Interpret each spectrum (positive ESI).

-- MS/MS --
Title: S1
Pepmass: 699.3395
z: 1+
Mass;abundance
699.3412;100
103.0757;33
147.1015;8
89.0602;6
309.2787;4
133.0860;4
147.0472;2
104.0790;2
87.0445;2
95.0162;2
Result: Low-mass fragments fit 89.0602 C4H9O2+, 87.0445 C4H7O2+. Observed at 516 s.

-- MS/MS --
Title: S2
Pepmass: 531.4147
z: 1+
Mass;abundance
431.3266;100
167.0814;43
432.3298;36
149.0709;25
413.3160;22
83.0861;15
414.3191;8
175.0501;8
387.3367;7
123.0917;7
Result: C32H55N2O4+; most likely C32H54N2O4 as [M+H]+. No structure assigned. (p = 0.90). Observed at 517 s.
Fragment ions: 83.0861: C6H11+; 123.0917: C7H11N2+; 149.0709: C8H9N2O+; 167.0814: C8H11N2O2+; 175.0501: C9H7N2O2+; 387.3367: C25H43N2O+; 413.3160: C26H41N2O2+; 431.3266: C26H43N2O3+

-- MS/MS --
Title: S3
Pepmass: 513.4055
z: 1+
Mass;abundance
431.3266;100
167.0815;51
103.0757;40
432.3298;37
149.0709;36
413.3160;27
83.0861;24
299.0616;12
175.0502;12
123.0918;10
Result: Best ion formula, uncertain: C32H53N2O3+. (p = 0.60). Observed at 518 s.
Fragment ions: 83.0861: C6H11+; 103.0757: C5H11O2+; 123.0918: C7H11N2+; 149.0709: C8H9N2O+; 167.0815: C8H11N2O2+; 175.0502: C9H7N2O2+; 413.3160: C26H41N2O2+; 431.3266: C26H43N2O3+ (C6H10 lost)

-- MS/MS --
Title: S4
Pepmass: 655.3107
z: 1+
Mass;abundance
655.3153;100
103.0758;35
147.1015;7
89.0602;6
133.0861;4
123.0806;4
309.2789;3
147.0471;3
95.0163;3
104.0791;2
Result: Low-mass fragments fit 89.0602 C4H9O2+. Observed at 519 s.

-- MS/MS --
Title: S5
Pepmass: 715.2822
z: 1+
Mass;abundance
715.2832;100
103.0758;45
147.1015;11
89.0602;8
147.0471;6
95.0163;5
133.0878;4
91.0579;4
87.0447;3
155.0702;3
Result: Low-mass fragments fit 89.0602 C4H9O2+, 87.0447 C4H7O2+. Observed at 520 s.

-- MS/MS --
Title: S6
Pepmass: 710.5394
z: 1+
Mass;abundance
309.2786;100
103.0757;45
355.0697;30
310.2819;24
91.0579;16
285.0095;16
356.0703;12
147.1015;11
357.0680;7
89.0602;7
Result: Best ion formula, uncertain: C37H76NO11+. (p = 0.74). Observed at 522 s.
Ranked candidates for C37H72O11 [M+NH4]+: CCCCCCCCC=CCCCCCCCC(=O)OCCOCCOCCOCCOCCOCCOCCOCCOCCOC (in silico), p=0.13; none of these, p=0.87
Fragment ions: 103.0757: C5H11O2+; 147.1015: C7H15O3+; 309.2786: C20H37O2+

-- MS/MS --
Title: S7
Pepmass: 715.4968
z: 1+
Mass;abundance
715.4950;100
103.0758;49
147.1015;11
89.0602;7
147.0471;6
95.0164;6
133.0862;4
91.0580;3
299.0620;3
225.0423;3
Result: Best ion formula, uncertain: C37H72NaO11+. (p = 0.59). Observed at 522 s.
Ranked candidates for C37H72O11 [M+Na]+: CCCCCCCCC=CCCCCCCCC(=O)OCCOCCOCCOCCOCCOCCOCCOCCOCCOC (in silico), p=0.15; none of these, p=0.85
Fragment ions: 103.0758: C5H11O2+; 147.1015: C7H15O3+; 225.0423: C10H9O6+; 715.4950: precursor

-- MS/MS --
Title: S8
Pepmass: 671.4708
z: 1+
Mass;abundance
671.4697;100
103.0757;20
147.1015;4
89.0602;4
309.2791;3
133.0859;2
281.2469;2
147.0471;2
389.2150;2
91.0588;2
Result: Best ion formula, uncertain: C35H68NaO10+. (p = 0.59). Observed at 524 s.
Ranked candidates for C35H68O10 [M+Na]+: CCCCCCCCC=CCCCCCCCC(=O)OCCOCCOCCOCCOCCOCCOCCOCCOC (in silico), p=0.15; none of these, p=0.85
Fragment ions: 103.0757: C5H11O2+; 147.1015: C7H15O3+; 671.4697: precursor

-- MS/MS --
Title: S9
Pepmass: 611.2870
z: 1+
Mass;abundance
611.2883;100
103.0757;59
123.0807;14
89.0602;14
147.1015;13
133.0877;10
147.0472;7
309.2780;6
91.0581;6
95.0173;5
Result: Low-mass fragments fit 89.0602 C4H9O2+. Observed at 525 s.

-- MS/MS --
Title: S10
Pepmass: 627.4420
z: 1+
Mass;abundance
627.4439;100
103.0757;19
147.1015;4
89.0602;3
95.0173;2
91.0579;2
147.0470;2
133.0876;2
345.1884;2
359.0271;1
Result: Best ion formula, uncertain: C33H64NaO9+. (p = 0.75). Observed at 527 s.
Ranked candidates for C33H64O9 [M+Na]+: CCCCCCCCC=CCCCCCCCC(=O)OCCOCCOCCOCCOCCOCCOCCOC (in silico), p=0.15; none of these, p=0.85
Fragment ions: 103.0757: C5H11O2+; 147.1015: C7H15O3+; 627.4439: precursor

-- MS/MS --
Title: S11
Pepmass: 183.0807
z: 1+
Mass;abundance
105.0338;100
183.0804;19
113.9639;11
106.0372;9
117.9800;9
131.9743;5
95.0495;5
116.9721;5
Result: [M+H]+ of C13H10O, probably Benzophenone, O=C(c1ccccc1)c1ccccc1. Likely class: Benzene and substituted derivatives. (p = 0.78). Observed at 528 s.
Ranked candidates for C13H10O [M+H]+: Benzophenone, O=C(c1ccccc1)c1ccccc1, p=0.78; none of these, p=0.22
Fragment ions: 95.0495: C6H7O+ (C7H4 lost); 105.0338: C7H5O+ benzoyl; 183.0804: precursor

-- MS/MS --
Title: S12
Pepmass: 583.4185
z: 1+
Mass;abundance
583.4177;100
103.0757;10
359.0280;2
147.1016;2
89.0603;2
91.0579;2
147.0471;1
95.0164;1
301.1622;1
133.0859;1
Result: C31H60NaO8+; most likely C31H60O8 as [M+Na]+. No structure assigned. (p = 0.87). Observed at 531 s.
Ranked candidates for C31H60O8 [M+Na]+: CCCCCCCCC=CCCCCCCCC(=O)OCCOCCOCCOCCOCCOCCOC (in silico), p=0.19; none of these, p=0.81
Fragment ions: 103.0757: C5H11O2+; 147.1016: C7H15O3+; 583.4177: precursor

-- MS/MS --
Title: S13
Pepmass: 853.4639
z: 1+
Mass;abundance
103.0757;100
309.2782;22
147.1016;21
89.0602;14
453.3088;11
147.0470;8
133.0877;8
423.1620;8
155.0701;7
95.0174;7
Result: Low-mass fragments fit 89.0602 C4H9O2+. Observed at 533 s.

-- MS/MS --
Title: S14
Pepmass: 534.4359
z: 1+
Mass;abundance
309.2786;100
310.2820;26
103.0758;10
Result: C29H60NO7+; most likely C29H56O7 as [M+NH4]+. No structure assigned. Some main peaks are unassigned, so the spectrum may be mixed. Observed at 535 s.

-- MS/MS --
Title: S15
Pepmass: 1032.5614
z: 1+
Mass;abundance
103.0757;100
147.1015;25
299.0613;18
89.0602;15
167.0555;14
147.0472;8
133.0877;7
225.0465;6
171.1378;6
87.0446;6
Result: Low-mass fragments fit 89.0602 C4H9O2+, 87.0446 C4H7O2+. Observed at 543 s.

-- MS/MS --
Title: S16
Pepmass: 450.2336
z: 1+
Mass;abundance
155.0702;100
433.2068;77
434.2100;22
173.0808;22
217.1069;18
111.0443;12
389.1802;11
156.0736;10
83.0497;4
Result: [M+NH4]+ of C20H32O10, probably 1,4,7,14,17,20-hexaoxacyclohexacosane-8,13,21,26-tetrone, O=C1CCCCC(=O)OCCOCCOC(=O)CCCCC(=O)OCCOCCO1. Likely class: Carboxylic acids and derivatives. (p = 0.74). Observed at 546 s.
Ranked candidates for C20H32O10 [M+NH4]+: 1,4,7,14,17,20-hexaoxacyclohexacosane-8,13,21,26-tetrone, O=C1CCCCC(=O)OCCOCCOC(=O)CCCCC(=O)OCCOCCO1, p=0.74; none of these, p=0.26
Fragment ions: 83.0497: C5H7O+; 111.0443: C6H7O2+; 217.1069: C10H17O5+; 389.1802: C18H29O9+ (C2H7NO lost); 433.2068: C20H33O10+ (NH3 lost)

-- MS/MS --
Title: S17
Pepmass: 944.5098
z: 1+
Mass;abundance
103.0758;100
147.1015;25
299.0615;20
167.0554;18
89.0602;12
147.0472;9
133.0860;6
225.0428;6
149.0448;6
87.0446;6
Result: Low-mass fragments fit 89.0602 C4H9O2+, 87.0446 C4H7O2+. Observed at 546 s.

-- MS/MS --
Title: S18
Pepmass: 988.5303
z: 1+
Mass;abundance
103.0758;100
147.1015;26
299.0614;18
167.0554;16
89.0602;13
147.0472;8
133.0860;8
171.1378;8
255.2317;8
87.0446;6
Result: Low-mass fragments fit 89.0602 C4H9O2+, 87.0446 C4H7O2+. Observed at 547 s.

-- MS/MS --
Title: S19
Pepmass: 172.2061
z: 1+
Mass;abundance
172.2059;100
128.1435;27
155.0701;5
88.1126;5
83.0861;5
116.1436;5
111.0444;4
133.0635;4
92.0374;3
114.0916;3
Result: C11H26N+; most likely C11H25N as [M+H]+. No structure assigned. Likely class: Organonitrogen compounds. (p = 0.82). Observed at 548 s.
Fragment ions: 83.0861: C6H11+ (C5H15N lost); 88.1126: C5H14N+ (C6H12 lost); 116.1436: C7H18N+ (C4H8 lost); 128.1435: C8H18N+ (C3H8 lost); 172.2059: precursor

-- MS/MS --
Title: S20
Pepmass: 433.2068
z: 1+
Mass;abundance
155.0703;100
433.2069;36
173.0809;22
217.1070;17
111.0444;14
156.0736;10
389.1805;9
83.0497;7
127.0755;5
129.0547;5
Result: [M+H]+ of C20H32O10; best candidate, uncertain: 1,4,7,14,17,20-hexaoxacyclohexacosane-8,13,21,26-tetrone, O=C1CCCCC(=O)OCCOCCOC(=O)CCCCC(=O)OCCOCCO1. (p = 0.67). Observed at 551 s.
Ranked candidates for C20H32O10 [M+H]+: 1,4,7,14,17,20-hexaoxacyclohexacosane-8,13,21,26-tetrone, O=C1CCCCC(=O)OCCOCCOC(=O)CCCCC(=O)OCCOCCO1, p=0.67; none of these, p=0.33
Fragment ions: 83.0497: C5H7O+; 111.0444: C6H7O2+; 127.0755: C7H11O2+; 129.0547: C6H9O3+; 217.1070: C10H17O5+; 389.1805: C18H29O9+ (C2H4O lost); 433.2069: precursor

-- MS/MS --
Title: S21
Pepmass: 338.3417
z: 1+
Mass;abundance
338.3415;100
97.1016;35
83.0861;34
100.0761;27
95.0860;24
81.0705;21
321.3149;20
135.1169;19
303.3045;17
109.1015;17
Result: C22H44NO+; most likely C22H43NO as [M+H]+. No structure assigned. (p = 0.97). Observed at 551 s.
Fragment ions: 81.0705: C6H9+; 83.0861: C6H11+; 95.0860: C7H11+; 97.1016: C7H13+; 100.0761: C5H10NO+; 109.1015: C8H13+; 135.1169: C10H15+; 303.3045: C22H39+ (H2O + NH3 lost); 321.3149: C22H41O+ (NH3 lost); 338.3415: precursor

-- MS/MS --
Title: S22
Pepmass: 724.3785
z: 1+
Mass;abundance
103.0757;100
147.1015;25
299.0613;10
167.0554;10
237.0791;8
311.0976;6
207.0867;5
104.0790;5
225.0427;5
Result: Formula candidates: C30H62NO16S+ (score 0.28, explains 96%); C33H58NO16+ (score 0.26, explains 89%). Observed at 558 s.

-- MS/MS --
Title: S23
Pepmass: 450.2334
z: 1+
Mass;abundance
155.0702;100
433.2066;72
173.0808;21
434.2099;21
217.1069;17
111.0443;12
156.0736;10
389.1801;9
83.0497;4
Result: [M+NH4]+ of C20H32O10, probably 1,4,7,14,17,20-hexaoxacyclohexacosane-8,13,21,26-tetrone, O=C1CCCCC(=O)OCCOCCOC(=O)CCCCC(=O)OCCOCCO1. (p = 0.74). Observed at 569 s.
Ranked candidates for C20H32O10 [M+NH4]+: 1,4,7,14,17,20-hexaoxacyclohexacosane-8,13,21,26-tetrone, O=C1CCCCC(=O)OCCOCCOC(=O)CCCCC(=O)OCCOCCO1, p=0.74; none of these, p=0.26
Fragment ions: 83.0497: C5H7O+; 111.0443: C6H7O2+; 217.1069: C10H17O5+; 389.1801: C18H29O9+ (C2H7NO lost); 433.2066: C20H33O10+ (NH3 lost)

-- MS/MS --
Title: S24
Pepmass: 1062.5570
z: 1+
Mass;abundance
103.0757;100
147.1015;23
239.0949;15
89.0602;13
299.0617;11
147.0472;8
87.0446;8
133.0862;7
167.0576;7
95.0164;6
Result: Low-mass fragments fit 89.0602 C4H9O2+, 87.0446 C4H7O2+. Observed at 578 s.

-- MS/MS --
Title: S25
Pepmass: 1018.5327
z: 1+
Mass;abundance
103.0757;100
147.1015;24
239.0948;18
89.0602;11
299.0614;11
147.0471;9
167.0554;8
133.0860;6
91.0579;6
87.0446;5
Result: Low-mass fragments fit 89.0602 C4H9O2+, 87.0446 C4H7O2+. Observed at 579 s.

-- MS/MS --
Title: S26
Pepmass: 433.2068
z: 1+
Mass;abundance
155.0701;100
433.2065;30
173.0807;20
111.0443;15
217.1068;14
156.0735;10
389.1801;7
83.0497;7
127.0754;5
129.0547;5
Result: [M+H]+ of C20H32O10; best candidate, uncertain: 1,4,7,14,17,20-hexaoxacyclohexacosane-8,13,21,26-tetrone, O=C1CCCCC(=O)OCCOCCOC(=O)CCCCC(=O)OCCOCCO1. (p = 0.67). Observed at 586 s.
Ranked candidates for C20H32O10 [M+H]+: 1,4,7,14,17,20-hexaoxacyclohexacosane-8,13,21,26-tetrone, O=C1CCCCC(=O)OCCOCCOC(=O)CCCCC(=O)OCCOCCO1, p=0.67; none of these, p=0.33
Fragment ions: 83.0497: C5H7O+; 111.0443: C6H7O2+; 127.0754: C7H11O2+; 129.0547: C6H9O3+; 217.1068: C10H17O5+; 389.1801: C18H29O9+ (C2H4O lost); 433.2065: precursor

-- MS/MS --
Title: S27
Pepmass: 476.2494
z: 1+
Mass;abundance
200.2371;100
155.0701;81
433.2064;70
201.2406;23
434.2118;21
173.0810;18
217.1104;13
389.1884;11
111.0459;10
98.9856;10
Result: Low-mass fragments fit 111.0459 C6H7O2+. Formula candidates: C22H38NO10+ (score 0.32, explains 78%). Observed at 590 s.

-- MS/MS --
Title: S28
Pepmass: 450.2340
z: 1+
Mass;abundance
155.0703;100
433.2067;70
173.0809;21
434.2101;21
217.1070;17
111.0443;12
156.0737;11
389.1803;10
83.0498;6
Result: [M+NH4]+ of C20H32O10, probably 1,4,7,14,17,20-hexaoxacyclohexacosane-8,13,21,26-tetrone, O=C1CCCCC(=O)OCCOCCOC(=O)CCCCC(=O)OCCOCCO1. Likely class: Carboxylic acids and derivatives. (p = 0.74). Observed at 599 s.
Ranked candidates for C20H32O10 [M+NH4]+: 1,4,7,14,17,20-hexaoxacyclohexacosane-8,13,21,26-tetrone, O=C1CCCCC(=O)OCCOCCOC(=O)CCCCC(=O)OCCOCCO1, p=0.74; none of these, p=0.26
Fragment ions: 83.0498: C5H7O+; 111.0443: C6H7O2+; 217.1070: C10H17O5+; 389.1803: C18H29O9+ (C2H7NO lost); 433.2067: C20H33O10+ (NH3 lost)

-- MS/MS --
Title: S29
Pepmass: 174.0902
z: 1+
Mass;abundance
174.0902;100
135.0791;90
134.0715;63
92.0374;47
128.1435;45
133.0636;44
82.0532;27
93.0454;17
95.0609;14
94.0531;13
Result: No annotation. Observed at 606 s.

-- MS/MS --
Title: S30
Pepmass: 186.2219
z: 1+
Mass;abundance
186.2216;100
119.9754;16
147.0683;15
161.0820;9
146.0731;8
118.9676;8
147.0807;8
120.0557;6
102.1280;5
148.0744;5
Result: Best ion formula, uncertain: C12H28N+. May be an in-source fragment. Observed at 611 s.

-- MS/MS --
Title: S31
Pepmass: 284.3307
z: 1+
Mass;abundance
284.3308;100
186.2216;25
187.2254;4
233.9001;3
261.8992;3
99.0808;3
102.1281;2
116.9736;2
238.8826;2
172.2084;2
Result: Best ion formula, uncertain: C19H42N+. A better scan would help confirm this. (p = 0.80). Observed at 615 s.
Fragment ions: 102.1281: C6H16N+; 172.2084: C11H26N+; 186.2216: C12H28N+ (C7H14 lost); 284.3308: precursor

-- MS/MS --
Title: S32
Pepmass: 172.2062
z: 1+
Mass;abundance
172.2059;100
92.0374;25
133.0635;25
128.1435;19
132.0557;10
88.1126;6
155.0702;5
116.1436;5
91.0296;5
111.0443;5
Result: Best ion formula, uncertain: C11H26N+. The call may need more than this one scan. Observed at 616 s.

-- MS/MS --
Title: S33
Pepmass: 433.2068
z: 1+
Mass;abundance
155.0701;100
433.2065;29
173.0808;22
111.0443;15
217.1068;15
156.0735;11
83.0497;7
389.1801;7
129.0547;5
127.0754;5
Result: [M+H]+ of C20H32O10; best candidate, uncertain: 1,4,7,14,17,20-hexaoxacyclohexacosane-8,13,21,26-tetrone, O=C1CCCCC(=O)OCCOCCOC(=O)CCCCC(=O)OCCOCCO1. (p = 0.67). Observed at 621 s.
Ranked candidates for C20H32O10 [M+H]+: 1,4,7,14,17,20-hexaoxacyclohexacosane-8,13,21,26-tetrone, O=C1CCCCC(=O)OCCOCCOC(=O)CCCCC(=O)OCCOCCO1, p=0.67; none of these, p=0.33
Fragment ions: 83.0497: C5H7O+; 111.0443: C6H7O2+; 127.0754: C7H11O2+; 129.0547: C6H9O3+; 217.1068: C10H17O5+; 389.1801: C18H29O9+ (C2H4O lost); 433.2065: precursor

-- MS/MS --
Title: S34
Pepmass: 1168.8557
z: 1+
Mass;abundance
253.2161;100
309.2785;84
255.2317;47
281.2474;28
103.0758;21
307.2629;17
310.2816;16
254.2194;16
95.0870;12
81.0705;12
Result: Low-mass fragments fit 95.0870 C7H11+, 81.0705 C6H9+. Observed at 625 s.

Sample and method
Source: Homo sapiens
Acquired on: Q Exactive
Study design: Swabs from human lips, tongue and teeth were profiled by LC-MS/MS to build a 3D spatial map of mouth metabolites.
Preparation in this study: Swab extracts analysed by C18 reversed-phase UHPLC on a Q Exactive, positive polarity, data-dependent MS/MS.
Material: mouth swab
Method: C18 RP-UHPLC, Q Exactive, positive mode
Title: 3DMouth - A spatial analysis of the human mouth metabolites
Keywords: Human, Swab, Mouth, Teeth
Accession: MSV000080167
